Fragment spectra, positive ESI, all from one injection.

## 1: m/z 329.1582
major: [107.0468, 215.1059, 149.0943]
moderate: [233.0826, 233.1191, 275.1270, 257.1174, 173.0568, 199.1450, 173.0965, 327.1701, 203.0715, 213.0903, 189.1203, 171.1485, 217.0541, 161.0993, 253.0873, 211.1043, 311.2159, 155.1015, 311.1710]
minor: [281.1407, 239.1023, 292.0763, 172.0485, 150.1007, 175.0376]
The ion is C16H25O7+. This scan alone may not settle the call. Much of the strong signal is not assigned to this ion. Retention time: 2.5 min.

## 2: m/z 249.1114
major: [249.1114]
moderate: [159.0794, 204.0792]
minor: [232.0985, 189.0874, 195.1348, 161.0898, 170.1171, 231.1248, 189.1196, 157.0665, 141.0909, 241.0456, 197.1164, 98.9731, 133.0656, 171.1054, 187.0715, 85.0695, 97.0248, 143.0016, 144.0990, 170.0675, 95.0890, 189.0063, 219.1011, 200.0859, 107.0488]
Ion formula probably C14H17O4+. Retention time: 2.5 min.

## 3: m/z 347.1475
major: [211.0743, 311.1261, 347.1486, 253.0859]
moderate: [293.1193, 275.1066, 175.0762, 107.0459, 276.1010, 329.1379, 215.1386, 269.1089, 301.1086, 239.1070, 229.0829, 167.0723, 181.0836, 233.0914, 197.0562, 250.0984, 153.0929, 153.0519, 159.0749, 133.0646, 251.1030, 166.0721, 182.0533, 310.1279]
C19H23O6+; most likely C19H22O6 as [M+H]+. No structure assigned. Estimated probability 0.79. Retention time: 2.5 min.
Annotated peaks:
  133.0646 C9H9O+
  175.0762 C11H11O2+ (loss of C8H12O4)
  211.0743 C14H11O2+ (loss of C5H12O4)
  239.1070 C16H15O2+ (loss of C3H8O4)
  253.0859 C16H13O3+ (loss of C3H10O3)
  275.1066 C19H15O2+ (loss of H8O4)
  301.1086 C17H17O5+ (loss of C2H6O)
  311.1261 C19H19O4+ (loss of 2 H2O)
  329.1379 C19H21O5+ (loss of H2O)
  347.1486 C19H23O6+ precursor

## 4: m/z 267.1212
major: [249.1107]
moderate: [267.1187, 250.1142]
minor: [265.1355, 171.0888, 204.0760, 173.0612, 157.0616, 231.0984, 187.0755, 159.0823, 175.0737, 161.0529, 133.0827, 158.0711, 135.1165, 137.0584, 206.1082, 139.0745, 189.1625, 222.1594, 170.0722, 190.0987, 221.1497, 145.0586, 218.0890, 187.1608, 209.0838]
C14H19O5+; most likely C14H18O5 as [M+H]+. No structure assigned. This scan alone may not settle the call. Estimated probability 0.78. Retention time: 2.5 min.
Annotated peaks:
  249.1107 C14H17O4+ (loss of H2O)

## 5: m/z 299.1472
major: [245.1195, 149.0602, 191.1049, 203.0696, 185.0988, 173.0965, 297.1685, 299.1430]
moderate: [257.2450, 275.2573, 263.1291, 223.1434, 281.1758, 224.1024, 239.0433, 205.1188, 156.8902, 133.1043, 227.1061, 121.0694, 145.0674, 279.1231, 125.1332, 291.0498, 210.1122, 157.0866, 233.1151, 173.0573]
Ion formula probably C15H23O6+. This scan alone may not settle the call. Retention time: 2.5 min.

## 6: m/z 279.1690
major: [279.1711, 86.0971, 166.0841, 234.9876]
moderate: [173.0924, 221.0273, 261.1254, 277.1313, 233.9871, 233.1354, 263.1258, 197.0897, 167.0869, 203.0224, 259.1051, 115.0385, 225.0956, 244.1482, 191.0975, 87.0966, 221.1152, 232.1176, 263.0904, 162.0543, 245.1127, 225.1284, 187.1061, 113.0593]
The ion is C15H23N2O3+. This scan alone may not settle the call. Much of the strong signal is not assigned to this ion. Retention time: 2.5 min.

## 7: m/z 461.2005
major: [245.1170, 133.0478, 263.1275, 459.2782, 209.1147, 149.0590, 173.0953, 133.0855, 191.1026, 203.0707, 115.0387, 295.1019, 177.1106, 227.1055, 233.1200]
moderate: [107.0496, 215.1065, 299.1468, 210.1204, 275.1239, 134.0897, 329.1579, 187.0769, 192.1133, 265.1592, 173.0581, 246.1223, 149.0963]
Likely CC(CCc1ccc(O)cc1)OC1OC(COC2OCC(O)(CO)C2O)C(O)C(O)C1O or a close isomer (C21H32O11, [M+H]+). Estimated probability 0.82. Retention time: 2.6 min.
Ranked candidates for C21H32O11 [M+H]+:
  CC(CCc1ccc(O)cc1)OC1OC(COC2OCC(O)(CO)C2O)C(O)C(O)C1O: 0.16
  something else: 0.84
Annotated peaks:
  107.0496 C7H7O+
  115.0387 C5H7O3+
  133.0855 C6H13O3+
  149.0590 C9H9O2+
  149.0963 C10H13O+
  173.0581 C11H9O2+
  173.0953 C12H13O+
  177.1106 C8H17O4+
  203.0707 C12H11O3+
  215.1065 C14H15O2+
  227.1055 C15H15O2+
  245.1170 C15H17O3+
  263.1275 C15H19O4+ (loss of C6H14O7)
  265.1592 C19H21O+ (loss of C2H12O10)
  295.1019 C11H19O9+ (loss of C10H14O2)
  299.1468 C15H23O6+ (loss of C6H10O5)
  329.1579 C16H25O7+ (loss of C5H8O4)

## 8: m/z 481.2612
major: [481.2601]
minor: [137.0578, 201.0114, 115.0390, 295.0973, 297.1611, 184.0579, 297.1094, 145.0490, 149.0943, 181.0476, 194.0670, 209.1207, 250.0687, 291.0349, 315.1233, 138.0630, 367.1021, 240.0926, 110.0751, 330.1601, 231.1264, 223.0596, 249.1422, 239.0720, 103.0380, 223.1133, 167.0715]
Ion formula probably C20H42NaO11+. Another ion of the same compound would help confirm this. Retention time: 2.6 min.

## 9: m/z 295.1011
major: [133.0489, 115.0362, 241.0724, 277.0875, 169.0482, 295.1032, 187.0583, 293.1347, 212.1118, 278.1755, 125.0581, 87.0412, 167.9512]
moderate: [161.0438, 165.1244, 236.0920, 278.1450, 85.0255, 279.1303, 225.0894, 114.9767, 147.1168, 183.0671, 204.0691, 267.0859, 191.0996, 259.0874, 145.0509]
Ion formula probably C11H19O9+. This scan alone may not settle the call. Much of the strong signal is not assigned to this ion. Retention time: 2.6 min.

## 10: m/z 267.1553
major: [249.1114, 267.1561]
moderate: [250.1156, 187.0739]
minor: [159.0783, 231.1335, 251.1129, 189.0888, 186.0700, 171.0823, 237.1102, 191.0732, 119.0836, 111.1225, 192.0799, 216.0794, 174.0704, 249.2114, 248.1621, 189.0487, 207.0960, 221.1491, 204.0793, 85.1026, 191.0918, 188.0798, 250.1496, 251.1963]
The ion is C13H24NaO4+. Much of the strong signal is not assigned to this ion. Retention time: 2.6 min.

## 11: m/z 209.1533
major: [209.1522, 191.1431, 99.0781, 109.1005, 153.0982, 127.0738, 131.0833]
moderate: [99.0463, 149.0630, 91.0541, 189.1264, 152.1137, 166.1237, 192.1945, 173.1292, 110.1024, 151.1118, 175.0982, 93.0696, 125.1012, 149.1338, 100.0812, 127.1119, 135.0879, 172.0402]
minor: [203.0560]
C13H21O2+; most likely C13H20O2 as [M+H]+. No structure assigned. Retention time: 2.6 min.

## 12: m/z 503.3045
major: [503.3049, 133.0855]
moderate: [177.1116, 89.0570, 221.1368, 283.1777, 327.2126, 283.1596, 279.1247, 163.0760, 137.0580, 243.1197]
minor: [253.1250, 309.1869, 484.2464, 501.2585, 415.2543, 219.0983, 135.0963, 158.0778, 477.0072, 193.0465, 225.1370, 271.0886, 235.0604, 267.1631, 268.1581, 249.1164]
[M+H]+ of C22H46O12, probably undecaethylene glycol, OCCOCCOCCOCCOCCOCCOCCOCCOCCOCCOCCO. Retention time: 2.6 min.

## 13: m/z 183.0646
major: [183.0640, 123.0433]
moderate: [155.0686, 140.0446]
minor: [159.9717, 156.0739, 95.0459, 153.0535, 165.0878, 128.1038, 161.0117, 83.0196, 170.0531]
The ion is C9H11O4+. This scan alone may not settle the call. Retention time: 2.6 min.

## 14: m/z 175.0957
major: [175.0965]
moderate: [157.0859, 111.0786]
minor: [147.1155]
C8H15O4+; most likely C8H14O4 as [M+H]+. No structure assigned. Estimated probability 0.86. Retention time: 2.7 min.
Ranked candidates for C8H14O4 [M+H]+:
  Suberic acid, O=C(O)CCCCCCC(=O)O: 0.19
  something else: 0.81
Annotated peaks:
  157.0859 C8H13O3+ (loss of H2O)
  175.0965 C8H15O4+ precursor

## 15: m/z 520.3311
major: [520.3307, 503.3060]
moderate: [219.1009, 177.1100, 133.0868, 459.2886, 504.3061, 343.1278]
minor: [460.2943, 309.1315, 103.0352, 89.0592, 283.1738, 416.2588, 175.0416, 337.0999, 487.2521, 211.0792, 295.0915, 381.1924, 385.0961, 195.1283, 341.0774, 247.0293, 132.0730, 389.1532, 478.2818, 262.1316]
[M+NH4]+ of C22H46O12, probably undecaethylene glycol, OCCOCCOCCOCCOCCOCCOCCOCCOCCOCCOCCO. This scan alone may not settle the call. Estimated probability 0.87. Retention time: 2.7 min.
Ranked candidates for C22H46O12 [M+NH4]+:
  undecaethylene glycol, OCCOCCOCCOCCOCCOCCOCCOCCOCCOCCOCCO: 0.87
  something else: 0.13
Annotated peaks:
  89.0592 C4H9O2+ (*CCOCCO)
  133.0868 C6H13O3+ (*CCOCCOCCO)
  211.0792 C7H15O7+
  219.1009 C13H15O3+
  247.0293 C5H11O11+
  283.1738 C12H27O7+ (*OCCOCCOCCOCCOCCOCCO)
  503.3060 C22H47O12+ (loss of NH3)
  520.3307 C22H50NO12+ precursor

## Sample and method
Organism or sample type: Homo sapiens
MS platform: maXis
Preparation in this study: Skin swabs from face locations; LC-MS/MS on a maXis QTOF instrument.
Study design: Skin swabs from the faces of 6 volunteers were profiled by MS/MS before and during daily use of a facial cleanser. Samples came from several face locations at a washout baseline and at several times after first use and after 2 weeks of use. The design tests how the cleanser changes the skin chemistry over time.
Material: facial skin swab
Treatment: Colgate facial cleanser
Time: day 1, 4 hours after first use
Dataset: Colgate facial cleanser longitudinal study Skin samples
Keywords: Facial cleanser, skin, temporal
